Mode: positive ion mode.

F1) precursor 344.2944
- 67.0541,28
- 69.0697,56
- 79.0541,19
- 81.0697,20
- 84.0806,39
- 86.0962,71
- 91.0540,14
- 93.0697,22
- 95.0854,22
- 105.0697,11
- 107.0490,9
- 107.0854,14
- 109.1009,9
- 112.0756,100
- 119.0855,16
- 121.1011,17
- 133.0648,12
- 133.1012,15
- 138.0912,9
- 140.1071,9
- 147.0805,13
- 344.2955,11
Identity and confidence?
Tentatively the lipid FA 18:4 amide of piperidine (C23H37NO, [M+H]+). (p = 0.56). Retention time: 938 s.
Assigned peaks: 344.2955 C23H38NO+ precursor | 147.0805 C10H11O+ | 140.1071 C8H14NO+ | 138.0912 C8H12NO+ | 133.1012 C10H13+ | 133.0648 C9H9O+ | 121.1011 C9H13+ | 119.0855 C9H11+ | 112.0756 C6H10NO+ | 109.1009 C8H13+ | 107.0854 C8H11+ | 107.0490 C7H7O+ | 105.0697 C8H9+ | 95.0854 C7H11+ | 93.0697 C7H9+ | 91.0540 C7H7+ | 86.0962 C5H12N+ | 84.0806 C5H10N+ | 81.0697 C6H9+ | 79.0541 C6H7+ | 69.0697 C5H9+ | 67.0541 C5H7+

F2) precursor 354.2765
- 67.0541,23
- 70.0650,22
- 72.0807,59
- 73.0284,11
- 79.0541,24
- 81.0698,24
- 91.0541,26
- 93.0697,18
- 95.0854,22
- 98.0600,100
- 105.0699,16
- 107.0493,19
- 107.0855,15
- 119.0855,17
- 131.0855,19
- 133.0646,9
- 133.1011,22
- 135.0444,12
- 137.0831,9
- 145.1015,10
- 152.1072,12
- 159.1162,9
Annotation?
Tentatively the lipid FA 18:3 amide of pyrrolidine (C22H37NO, [M+Na]+). This ion alone may not settle the call. (p = 0.55). Retention time: 939 s.
Assigned peaks: 159.1162 C12H15+ | 152.1072 C9H14NO+ | 145.1015 C11H13+ | 133.1011 C10H13+ | 133.0646 C9H9O+ | 131.0855 C10H11+ | 119.0855 C9H11+ | 107.0855 C8H11+ | 107.0493 C7H7O+ | 105.0699 C8H9+ | 98.0600 C5H8NO+ | 95.0854 C7H11+ | 93.0697 C7H9+ | 91.0541 C7H7+ | 81.0698 C6H9+ | 79.0541 C6H7+ | 72.0807 C4H10N+ | 70.0650 C4H8N+ | 67.0541 C5H7+

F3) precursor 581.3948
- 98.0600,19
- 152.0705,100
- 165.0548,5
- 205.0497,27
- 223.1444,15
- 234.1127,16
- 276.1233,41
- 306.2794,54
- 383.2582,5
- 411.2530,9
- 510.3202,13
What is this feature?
Ion C35H53N2O5+, likely [M+H]+ of C35H52N2O5; structure open. (p = 0.78). Retention time: 939 s.
Assigned peaks: 510.3202 C31H44NO5+ | 411.2530 C26H35O4+ | 383.2582 C25H35O3+ | 306.2794 C20H36NO+ | 276.1233 C15H18NO4+ | 234.1127 C13H16NO3+ | 223.1444 C12H19N2O2+ | 205.0497 C11H9O4+ | 165.0548 C9H9O3+ | 152.0705 C8H10NO2+ | 98.0600 C5H8NO+

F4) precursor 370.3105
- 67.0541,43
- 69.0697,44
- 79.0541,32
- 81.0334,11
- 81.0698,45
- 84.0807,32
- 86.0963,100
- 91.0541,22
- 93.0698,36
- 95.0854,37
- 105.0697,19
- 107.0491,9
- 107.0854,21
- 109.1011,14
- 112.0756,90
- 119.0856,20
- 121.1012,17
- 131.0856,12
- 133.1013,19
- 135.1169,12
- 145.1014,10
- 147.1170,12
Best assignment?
Tentatively the lipid FA 20:5 amide of piperidine (C25H39NO, [M+H]+). (p = 0.79). Retention time: 939 s.
Assigned peaks: 147.1170 C11H15+ | 145.1014 C11H13+ | 135.1169 C10H15+ | 133.1013 C10H13+ | 131.0856 C10H11+ | 121.1012 C9H13+ | 119.0856 C9H11+ | 112.0756 C6H10NO+ | 109.1011 C8H13+ | 107.0854 C8H11+ | 107.0491 C7H7O+ | 105.0697 C8H9+ | 95.0854 C7H11+ | 93.0698 C7H9+ | 91.0541 C7H7+ | 86.0963 C5H12N+ | 84.0807 C5H10N+ | 81.0698 C6H9+ | 81.0334 C5H5O+ | 79.0541 C6H7+ | 69.0697 C5H9+ | 67.0541 C5H7+

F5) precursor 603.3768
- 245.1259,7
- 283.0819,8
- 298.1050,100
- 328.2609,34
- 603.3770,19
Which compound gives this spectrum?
Ion C35H52N2NaO5+, likely [M+Na]+ of C35H52N2O5; structure open. This ion alone may not settle the call. (p = 0.75). Retention time: 940 s.
Assigned peaks: 603.3770 C35H52N2NaO5+ precursor | 328.2609 C20H35NNaO+ | 298.1050 C15H17NNaO4+ | 245.1259 C12H18N2NaO2+

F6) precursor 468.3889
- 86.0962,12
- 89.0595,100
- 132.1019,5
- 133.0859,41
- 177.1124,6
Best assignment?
Ion C24H54NO7+, likely [M+NH4]+ of C24H50O7; structure open. Likely class: Organooxygen compounds. (p = 0.87). Retention time: 940 s.
Possible structures for C24H50O7 [M+NH4]+ (probability): Hexaethylene glycol monododecyl ether, CCCCCCCCCCCCOCCOCCOCCOCCOCCOCCO: 9% | CCCCCCCCCCC(C)OCCOCCOCCOCCOCCOCCO (in silico): 5% | CCCCCCCC(CCCC)OCCOCCOCCOCCOCCOCCO: 4% | something else: 82%

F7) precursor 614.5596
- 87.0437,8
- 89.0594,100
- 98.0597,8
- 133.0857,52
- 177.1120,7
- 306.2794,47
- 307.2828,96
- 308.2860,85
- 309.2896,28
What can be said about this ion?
Low-mass fragments fit 133.0857 C6H13O3+, 98.0597 C5H8NO+, 89.0594 C4H9O2+, 87.0437 C4H7O2+. Retention time: 941 s.

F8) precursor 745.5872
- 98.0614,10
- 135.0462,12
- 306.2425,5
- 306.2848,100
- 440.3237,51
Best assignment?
Ion formula probably C41H82N2O7P+. Much of the strong signal is not assigned to this ion. Retention time: 942 s.

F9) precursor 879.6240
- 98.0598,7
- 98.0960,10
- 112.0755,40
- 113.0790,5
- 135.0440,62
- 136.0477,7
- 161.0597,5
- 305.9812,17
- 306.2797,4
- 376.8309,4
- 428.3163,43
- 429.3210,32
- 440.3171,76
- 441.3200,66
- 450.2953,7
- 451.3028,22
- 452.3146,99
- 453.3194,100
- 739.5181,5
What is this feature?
Ion C56H83N2O6+, likely [2M+H]+ of C28H41NO3; structure open. This ion alone may not settle the call. (p = 0.77). Retention time: 943 s.
Assigned peaks: 453.3194 C26H45O6+ | 452.3146 C29H42NO3+ | 441.3200 C25H45O6+ | 440.3171 C28H42NO3+ | 429.3210 C24H45O6+ | 428.3163 C27H42NO3+ | 306.2797 C20H36NO+ | 161.0597 C10H9O2+ | 135.0440 C8H7O2+ | 112.0755 C6H10NO+ | 98.0960 C6H12N+ | 98.0598 C5H8NO+

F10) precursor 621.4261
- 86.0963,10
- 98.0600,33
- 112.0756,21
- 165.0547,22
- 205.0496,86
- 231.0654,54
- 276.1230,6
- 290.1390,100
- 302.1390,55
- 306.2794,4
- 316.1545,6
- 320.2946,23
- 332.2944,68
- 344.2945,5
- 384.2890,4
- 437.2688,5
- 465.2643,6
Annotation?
Low-mass fragments fit 112.0756 C6H10NO+, 98.0600 C5H8NO+, 86.0963 C5H12N+. Candidate ion formulas, none certain: C38H57N2O5+ 0.34. Retention time: 944 s.

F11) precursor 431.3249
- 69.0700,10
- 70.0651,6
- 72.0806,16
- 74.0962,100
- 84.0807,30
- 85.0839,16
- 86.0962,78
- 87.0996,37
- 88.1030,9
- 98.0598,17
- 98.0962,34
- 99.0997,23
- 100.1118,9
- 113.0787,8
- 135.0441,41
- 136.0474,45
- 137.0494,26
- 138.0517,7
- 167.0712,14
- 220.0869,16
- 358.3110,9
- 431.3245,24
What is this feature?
Low-mass fragments fit 100.1118 C6H14N+, 98.0962 C6H12N+, 98.0598 C5H8NO+, 86.0962 C5H12N+, 84.0807 C5H10N+, 74.0962 C4H12N+, 72.0806 C4H10N+, 70.0651 C4H8N+, 69.0700 C5H9+. Retention time: 945 s.

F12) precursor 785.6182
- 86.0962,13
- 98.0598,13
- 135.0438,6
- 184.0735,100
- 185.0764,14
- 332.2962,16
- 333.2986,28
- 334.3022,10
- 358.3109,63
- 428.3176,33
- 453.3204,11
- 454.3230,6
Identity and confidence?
Probably PC O-36:4, C44H82NO7P, as [M+NH4]+. (p = 0.75). Retention time: 946 s.
Assigned peaks: 358.3109 C24H40NO+ | 333.2986 C19H41O4+ | 184.0735 C5H15NO4P+ | 135.0438 C8H7O2+ | 98.0598 C5H8NO+ | 86.0962 C5H12N+

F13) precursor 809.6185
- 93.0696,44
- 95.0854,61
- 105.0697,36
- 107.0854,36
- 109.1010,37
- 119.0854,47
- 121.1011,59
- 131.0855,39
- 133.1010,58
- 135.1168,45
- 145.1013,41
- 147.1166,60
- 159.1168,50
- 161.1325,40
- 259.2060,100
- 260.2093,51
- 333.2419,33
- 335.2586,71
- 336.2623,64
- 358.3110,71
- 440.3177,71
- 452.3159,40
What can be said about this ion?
Low-mass fragments fit 161.1325 C12H17+, 159.1168 C12H15+, 147.1166 C11H15+, 145.1013 C11H13+, 135.1168 C10H15+, 133.1010 C10H13+, 131.0855 C10H11+, 121.1011 C9H13+, 119.0854 C9H11+, 109.1010 C8H13+, 107.0854 C8H11+, 105.0697 C8H9+, 95.0854 C7H11+, 93.0696 C7H9+. Retention time: 946 s.

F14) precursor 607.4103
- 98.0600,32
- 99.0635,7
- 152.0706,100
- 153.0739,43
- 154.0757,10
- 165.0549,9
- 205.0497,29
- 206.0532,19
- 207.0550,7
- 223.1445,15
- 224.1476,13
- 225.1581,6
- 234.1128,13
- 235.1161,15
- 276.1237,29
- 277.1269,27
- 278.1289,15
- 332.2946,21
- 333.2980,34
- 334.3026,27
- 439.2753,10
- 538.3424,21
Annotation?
Low-mass fragments fit 152.0706 C8H10NO2+, 98.0600 C5H8NO+. Retention time: 946 s.

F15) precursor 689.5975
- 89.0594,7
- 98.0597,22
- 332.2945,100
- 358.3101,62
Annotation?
Low-mass fragments fit 98.0597 C5H8NO+, 89.0594 C4H9O2+. Candidate ion formulas, none certain: C46H77N2O2+ 0.29. Retention time: 946 s.

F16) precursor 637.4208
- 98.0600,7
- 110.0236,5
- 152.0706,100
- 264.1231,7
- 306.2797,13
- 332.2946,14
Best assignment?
Low-mass fragments fit 152.0706 C8H10NO2+, 110.0236 C5H4NO2+, 98.0600 C5H8NO+. Candidate ion formulas, none certain: C38H57N2O6+ 0.27. Retention time: 947 s.

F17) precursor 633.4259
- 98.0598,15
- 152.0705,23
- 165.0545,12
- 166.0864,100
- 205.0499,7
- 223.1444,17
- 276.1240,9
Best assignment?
Low-mass fragments fit 166.0864 C9H12NO2+, 152.0705 C8H10NO2+, 98.0598 C5H8NO+. Candidate ion formulas, none certain: C39H57N2O5+ 0.11. Retention time: 947 s.

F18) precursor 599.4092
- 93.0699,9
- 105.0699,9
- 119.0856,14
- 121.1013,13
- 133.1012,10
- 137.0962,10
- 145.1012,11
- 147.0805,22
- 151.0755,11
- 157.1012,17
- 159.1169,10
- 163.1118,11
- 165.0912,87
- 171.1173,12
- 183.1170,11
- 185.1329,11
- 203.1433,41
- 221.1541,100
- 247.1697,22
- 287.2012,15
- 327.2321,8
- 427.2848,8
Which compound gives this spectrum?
Ion formula probably C40H55O4+. (p = 0.81). Retention time: 949 s.
Assigned peaks: 427.2848 C27H39O4+ | 327.2321 C22H31O2+ | 287.2012 C19H27O2+ | 247.1697 C16H23O2+ | 221.1541 C14H21O2+ | 203.1433 C14H19O+ | 185.1329 C14H17+ | 183.1170 C14H15+ | 171.1173 C13H15+ | 165.0912 C10H13O2+ | 163.1118 C11H15O+ | 159.1169 C12H15+ | 157.1012 C12H13+ | 151.0755 C9H11O2+ | 147.0805 C10H11O+ | 145.1012 C11H13+ | 137.0962 C9H13O+ | 133.1012 C10H13+ | 121.1013 C9H13+ | 119.0856 C9H11+ | 105.0699 C8H9+ | 93.0699 C7H9+

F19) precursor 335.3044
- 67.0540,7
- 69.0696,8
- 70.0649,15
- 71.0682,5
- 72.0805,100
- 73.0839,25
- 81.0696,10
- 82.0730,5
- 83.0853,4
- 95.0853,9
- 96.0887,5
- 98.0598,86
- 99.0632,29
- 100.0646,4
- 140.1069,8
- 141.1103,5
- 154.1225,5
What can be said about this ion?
Low-mass fragments fit 154.1225 C9H16NO+, 140.1069 C8H14NO+, 98.0598 C5H8NO+, 95.0853 C7H11+, 81.0696 C6H9+, 72.0805 C4H10N+, 70.0649 C4H8N+, 69.0696 C5H9+, 67.0540 C5H7+. Retention time: 950 s.

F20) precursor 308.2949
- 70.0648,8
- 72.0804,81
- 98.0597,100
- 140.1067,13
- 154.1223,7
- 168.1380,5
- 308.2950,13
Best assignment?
Ion C20H38NO+, likely [M+H]+ of C20H37NO; structure open. Likely class: Pyrrolidines. (p = 0.97). Retention time: 950 s.
Assigned peaks: 308.2950 C20H38NO+ precursor | 168.1380 C10H18NO+ | 154.1223 C9H16NO+ | 140.1067 C8H14NO+ | 98.0597 C5H8NO+ | 72.0804 C4H10N+ | 70.0648 C4H8N+

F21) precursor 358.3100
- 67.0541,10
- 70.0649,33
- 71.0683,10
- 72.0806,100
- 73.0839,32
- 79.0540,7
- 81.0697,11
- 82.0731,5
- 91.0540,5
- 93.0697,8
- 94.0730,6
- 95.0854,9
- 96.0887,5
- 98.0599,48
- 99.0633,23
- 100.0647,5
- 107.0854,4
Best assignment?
Probably FA 20:4 amide of pyrrolidine, C24H39NO, as [M+H]+. (p = 0.75). Retention time: 951 s.
Assigned peaks: 107.0854 C8H11+ | 98.0599 C5H8NO+ | 95.0854 C7H11+ | 93.0697 C7H9+ | 91.0540 C7H7+ | 81.0697 C6H9+ | 79.0540 C6H7+ | 72.0806 C4H10N+ | 70.0649 C4H8N+ | 67.0541 C5H7+

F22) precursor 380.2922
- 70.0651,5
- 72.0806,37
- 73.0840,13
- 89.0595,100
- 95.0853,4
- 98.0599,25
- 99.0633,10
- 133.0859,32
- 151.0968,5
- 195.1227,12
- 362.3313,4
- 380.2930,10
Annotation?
Ion formula C24H39NNaO+; adduct and structure open. This ion alone may not settle the call. Much of the strong signal is not assigned to this ion. Retention time: 951 s.

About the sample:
Species: Piper
Acquired on: Orbitrap ID-X
Preparation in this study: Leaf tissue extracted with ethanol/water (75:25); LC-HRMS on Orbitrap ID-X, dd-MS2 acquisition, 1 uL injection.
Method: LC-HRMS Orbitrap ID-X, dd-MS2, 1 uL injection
Material: leaf
Extract: ethanol/water 75:25
Dataset: Piper Plants LC-HRMS Screening
